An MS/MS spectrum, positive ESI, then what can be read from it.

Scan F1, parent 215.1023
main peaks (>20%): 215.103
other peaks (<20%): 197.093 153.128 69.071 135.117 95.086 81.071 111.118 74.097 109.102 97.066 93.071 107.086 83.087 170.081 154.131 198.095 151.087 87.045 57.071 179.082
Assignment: Small ions: 97.066 C6H9O+, 83.087 C6H11+, 81.071 C6H9+, 74.097 C4H12N+, 69.071 C5H9+. Formula: undetermined. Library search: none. Retention 386 s.

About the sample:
Organism or sample type: Geodermatophilaceae_bacterium
Acquired on: Q Exactive
Preparation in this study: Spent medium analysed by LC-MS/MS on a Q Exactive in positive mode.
Sample metadata: treatment: bacterial isolate incubation in plant exudates; method: Q Exactive, positive mode, LC-MS/MS; material: spent medium; strain: URHB0062
Project: Avena isolates exudates uptake
